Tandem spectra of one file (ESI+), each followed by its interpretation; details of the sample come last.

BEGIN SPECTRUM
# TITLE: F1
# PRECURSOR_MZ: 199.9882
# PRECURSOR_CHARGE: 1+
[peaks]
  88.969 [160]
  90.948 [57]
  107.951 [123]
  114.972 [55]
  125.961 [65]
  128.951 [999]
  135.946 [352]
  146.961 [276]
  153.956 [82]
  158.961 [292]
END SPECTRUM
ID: Reads as inorganic or metal-containing ion. Retention time: 4.0 min.

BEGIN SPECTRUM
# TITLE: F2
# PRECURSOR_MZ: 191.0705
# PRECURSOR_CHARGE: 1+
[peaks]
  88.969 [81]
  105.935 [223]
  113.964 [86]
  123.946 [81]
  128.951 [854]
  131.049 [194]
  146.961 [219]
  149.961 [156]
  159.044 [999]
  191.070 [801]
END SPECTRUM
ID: Composition C11H11O3+; not identified further. Retention time: 0.8 min.

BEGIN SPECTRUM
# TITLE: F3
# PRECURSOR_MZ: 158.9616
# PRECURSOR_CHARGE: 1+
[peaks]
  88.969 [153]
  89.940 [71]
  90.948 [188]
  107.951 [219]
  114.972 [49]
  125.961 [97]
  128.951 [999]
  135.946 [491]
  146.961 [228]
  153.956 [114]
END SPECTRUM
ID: Reads as inorganic or metal-containing ion. Retention time: 0.9 min.

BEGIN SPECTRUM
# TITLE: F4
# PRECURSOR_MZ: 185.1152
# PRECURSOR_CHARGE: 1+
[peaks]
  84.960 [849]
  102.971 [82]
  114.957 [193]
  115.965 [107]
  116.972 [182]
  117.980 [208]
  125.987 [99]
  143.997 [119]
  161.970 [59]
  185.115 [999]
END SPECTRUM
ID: Reads as inorganic or metal-containing ion. Retention time: 2.7 min.

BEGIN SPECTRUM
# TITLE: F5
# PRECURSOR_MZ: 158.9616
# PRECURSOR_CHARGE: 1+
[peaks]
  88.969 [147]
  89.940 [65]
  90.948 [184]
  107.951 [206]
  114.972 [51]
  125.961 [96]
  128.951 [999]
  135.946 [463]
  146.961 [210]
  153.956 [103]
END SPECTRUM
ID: Reads as inorganic or metal-containing ion. Retention time: 1.9 min.

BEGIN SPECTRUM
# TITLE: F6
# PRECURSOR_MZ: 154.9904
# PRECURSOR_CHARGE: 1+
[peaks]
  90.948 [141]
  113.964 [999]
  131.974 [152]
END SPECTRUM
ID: Probably not a sample metabolite as such: iron adduct ion, FeC4H7N2O+. Retention time: 3.5 min.

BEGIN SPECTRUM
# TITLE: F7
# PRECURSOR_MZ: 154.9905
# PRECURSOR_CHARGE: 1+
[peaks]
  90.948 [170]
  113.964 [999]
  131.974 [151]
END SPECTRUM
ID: Probably not a sample metabolite as such: iron adduct ion, FeC4H7N2O+. Retention time: 4.0 min.

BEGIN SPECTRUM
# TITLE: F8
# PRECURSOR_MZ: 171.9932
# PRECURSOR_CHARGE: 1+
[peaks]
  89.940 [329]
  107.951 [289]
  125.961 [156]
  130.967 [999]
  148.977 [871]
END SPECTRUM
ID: Reads as inorganic or metal-containing ion. Retention time: 3.0 min.

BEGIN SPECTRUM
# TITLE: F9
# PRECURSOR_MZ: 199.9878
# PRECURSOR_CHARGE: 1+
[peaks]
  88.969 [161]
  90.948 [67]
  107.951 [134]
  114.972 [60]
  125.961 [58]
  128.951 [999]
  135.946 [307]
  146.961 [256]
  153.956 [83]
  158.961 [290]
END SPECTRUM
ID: Reads as inorganic or metal-containing ion. Retention time: 2.0 min.

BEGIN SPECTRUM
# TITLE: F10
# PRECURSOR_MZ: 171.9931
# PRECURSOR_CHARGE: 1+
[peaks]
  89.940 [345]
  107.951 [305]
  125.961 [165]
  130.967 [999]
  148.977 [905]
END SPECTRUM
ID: Reads as inorganic or metal-containing ion. Retention time: 2.2 min.

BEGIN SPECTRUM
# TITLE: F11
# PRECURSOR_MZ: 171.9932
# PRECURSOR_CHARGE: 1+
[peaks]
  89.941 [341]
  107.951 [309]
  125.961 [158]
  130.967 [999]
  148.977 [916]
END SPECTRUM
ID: Reads as inorganic or metal-containing ion. Retention time: 1.2 min.

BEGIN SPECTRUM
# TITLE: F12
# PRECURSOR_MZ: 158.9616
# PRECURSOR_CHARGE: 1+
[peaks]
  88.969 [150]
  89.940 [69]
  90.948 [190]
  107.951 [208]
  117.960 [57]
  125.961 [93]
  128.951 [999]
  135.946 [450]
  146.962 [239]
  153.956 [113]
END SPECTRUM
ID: Reads as inorganic or metal-containing ion. Retention time: 3.3 min.

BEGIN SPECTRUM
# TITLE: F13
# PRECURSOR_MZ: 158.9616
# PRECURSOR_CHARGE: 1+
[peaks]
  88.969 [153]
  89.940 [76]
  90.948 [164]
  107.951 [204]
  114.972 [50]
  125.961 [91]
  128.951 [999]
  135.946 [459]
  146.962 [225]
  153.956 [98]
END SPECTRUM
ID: Reads as inorganic or metal-containing ion. Retention time: 2.8 min.

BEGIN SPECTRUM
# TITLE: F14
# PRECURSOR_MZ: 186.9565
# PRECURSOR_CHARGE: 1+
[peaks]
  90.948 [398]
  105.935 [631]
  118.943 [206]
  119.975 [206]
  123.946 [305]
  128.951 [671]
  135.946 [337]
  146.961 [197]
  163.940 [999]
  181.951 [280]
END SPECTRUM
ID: Reads as inorganic or metal-containing ion. Retention time: 1.8 min.

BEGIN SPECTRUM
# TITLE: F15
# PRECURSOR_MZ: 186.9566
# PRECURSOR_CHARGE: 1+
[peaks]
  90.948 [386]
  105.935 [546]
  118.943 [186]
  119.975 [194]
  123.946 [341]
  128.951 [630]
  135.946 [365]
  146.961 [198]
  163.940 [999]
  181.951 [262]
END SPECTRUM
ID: Reads as inorganic or metal-containing ion. Retention time: 0.9 min.

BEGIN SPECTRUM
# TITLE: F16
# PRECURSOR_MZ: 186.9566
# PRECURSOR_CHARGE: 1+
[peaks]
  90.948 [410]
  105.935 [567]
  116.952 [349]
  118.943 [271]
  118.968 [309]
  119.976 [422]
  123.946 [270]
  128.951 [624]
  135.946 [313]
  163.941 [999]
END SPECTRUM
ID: Reads as inorganic or metal-containing ion. Retention time: 3.4 min.

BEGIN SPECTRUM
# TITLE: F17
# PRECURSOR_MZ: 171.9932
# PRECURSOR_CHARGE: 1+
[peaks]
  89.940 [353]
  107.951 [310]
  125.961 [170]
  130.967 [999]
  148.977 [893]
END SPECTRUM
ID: Reads as inorganic or metal-containing ion. Retention time: 1.5 min.

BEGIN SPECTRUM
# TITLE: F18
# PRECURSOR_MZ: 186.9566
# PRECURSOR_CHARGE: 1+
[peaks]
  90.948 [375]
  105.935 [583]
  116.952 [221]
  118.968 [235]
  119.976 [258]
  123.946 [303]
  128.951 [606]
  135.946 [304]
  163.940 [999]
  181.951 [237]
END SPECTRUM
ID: Reads as inorganic or metal-containing ion. Retention time: 3.0 min.

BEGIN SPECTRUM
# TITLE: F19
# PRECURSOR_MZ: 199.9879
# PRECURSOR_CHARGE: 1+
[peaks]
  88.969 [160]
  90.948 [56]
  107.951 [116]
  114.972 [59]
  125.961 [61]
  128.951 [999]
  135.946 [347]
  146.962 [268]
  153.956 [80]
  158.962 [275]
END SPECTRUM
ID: Reads as inorganic or metal-containing ion. Retention time: 2.4 min.

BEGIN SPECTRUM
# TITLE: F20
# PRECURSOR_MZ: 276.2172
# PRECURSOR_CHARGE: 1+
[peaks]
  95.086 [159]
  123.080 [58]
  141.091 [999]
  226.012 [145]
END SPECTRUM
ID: Best ion formula, uncertain: C14H30NO4+. Retention time: 3.5 min.
Peak formulas, by exact mass: 141.091 C8H13O2+ | 123.080 C8H11O+ | 95.086 C7H11+

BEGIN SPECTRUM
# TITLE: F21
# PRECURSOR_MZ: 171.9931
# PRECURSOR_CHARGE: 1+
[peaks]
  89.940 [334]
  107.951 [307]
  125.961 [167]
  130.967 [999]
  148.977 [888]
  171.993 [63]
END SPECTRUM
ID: Reads as inorganic or metal-containing ion. Retention time: 4.1 min.

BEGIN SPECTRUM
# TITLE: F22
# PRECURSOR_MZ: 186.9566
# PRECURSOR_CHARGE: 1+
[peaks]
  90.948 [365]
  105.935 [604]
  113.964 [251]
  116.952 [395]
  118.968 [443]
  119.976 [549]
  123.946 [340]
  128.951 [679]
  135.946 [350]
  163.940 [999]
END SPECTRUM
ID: Reads as inorganic or metal-containing ion. Retention time: 3.9 min.

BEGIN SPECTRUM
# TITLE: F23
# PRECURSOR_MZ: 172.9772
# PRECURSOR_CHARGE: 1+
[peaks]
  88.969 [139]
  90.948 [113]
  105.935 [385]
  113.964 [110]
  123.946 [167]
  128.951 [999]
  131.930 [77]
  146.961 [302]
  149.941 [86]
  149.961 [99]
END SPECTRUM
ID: Reads as inorganic or metal-containing ion. Retention time: 0.8 min.

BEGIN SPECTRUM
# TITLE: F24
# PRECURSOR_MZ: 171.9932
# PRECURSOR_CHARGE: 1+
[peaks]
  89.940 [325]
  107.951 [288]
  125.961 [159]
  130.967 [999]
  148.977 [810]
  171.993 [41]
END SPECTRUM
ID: Reads as inorganic or metal-containing ion. Retention time: 3.3 min.

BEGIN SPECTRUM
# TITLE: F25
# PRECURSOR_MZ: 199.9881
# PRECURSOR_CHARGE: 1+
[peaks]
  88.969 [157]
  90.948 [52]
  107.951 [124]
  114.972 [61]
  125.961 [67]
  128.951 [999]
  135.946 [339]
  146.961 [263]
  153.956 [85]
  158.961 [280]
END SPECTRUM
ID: Reads as inorganic or metal-containing ion. Retention time: 3.0 min.

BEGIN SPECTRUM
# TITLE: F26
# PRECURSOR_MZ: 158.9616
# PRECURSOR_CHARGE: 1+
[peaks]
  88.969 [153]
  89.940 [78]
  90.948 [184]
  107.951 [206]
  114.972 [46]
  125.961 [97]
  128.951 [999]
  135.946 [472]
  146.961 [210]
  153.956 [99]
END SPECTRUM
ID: Reads as inorganic or metal-containing ion. Retention time: 1.4 min.

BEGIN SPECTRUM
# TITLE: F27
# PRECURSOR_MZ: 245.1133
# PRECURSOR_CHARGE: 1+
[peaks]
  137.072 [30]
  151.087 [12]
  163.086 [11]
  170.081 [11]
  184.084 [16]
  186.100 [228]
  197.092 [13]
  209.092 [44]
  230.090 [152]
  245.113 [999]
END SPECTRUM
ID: [M+H]+ of C10H16N2O5, probably Palythine, COC1=C(NCC(=O)O)CC(O)(CO)CC1=N. Likely class: Carboxylic acids and derivatives. Retention time: 0.7 min.
Peak formulas, by exact mass: 245.113 C10H17N2O5+ precursor | 230.090 C9H14N2O5+• | 209.092 C10H13N2O3+ (2 H2O lost) | 197.092 C9H13N2O3+ (CH4O2 lost) | 170.081 C8H12NO3+ (piece *C1=C(OC)C(=N)CC(O)(CO)C1) | 163.086 C9H11N2O+ (CH6O4 lost) | 151.087 C8H11N2O+ (C2H6O4 lost) | 137.072 C7H9N2O+
Ranked candidates for C10H16N2O5 [M+H]+: Palythine, COC1=C(NCC(=O)O)CC(O)(CO)CC1=N: 0.79 | other: 0.21

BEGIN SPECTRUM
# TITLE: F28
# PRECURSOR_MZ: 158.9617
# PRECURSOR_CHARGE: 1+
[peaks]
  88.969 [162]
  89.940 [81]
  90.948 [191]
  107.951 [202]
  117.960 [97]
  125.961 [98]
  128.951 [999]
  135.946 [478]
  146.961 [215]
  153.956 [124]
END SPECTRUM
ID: Reads as inorganic or metal-containing ion. Retention time: 3.8 min.

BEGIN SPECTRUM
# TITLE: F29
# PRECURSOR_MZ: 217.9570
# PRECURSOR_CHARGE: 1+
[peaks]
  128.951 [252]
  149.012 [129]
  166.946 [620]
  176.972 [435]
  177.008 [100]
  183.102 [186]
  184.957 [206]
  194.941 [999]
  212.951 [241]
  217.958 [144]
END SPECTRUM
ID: Reads as inorganic or metal-containing ion. Retention time: 2.8 min.

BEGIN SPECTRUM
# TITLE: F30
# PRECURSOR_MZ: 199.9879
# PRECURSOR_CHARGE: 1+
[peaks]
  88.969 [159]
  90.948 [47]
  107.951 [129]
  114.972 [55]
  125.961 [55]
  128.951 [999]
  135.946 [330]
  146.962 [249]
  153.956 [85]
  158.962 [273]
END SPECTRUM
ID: Reads as inorganic or metal-containing ion. Retention time: 0.9 min.

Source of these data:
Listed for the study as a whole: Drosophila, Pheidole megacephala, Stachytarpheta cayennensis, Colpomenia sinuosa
Mass spectrometer: Q Exactive
Preparation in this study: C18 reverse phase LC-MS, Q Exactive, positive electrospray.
Latitude and longitude as deposited: 21.64 N, 158.07 W
Material: insect
Method: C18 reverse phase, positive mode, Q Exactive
Extract: methanol-water (4:1)
Data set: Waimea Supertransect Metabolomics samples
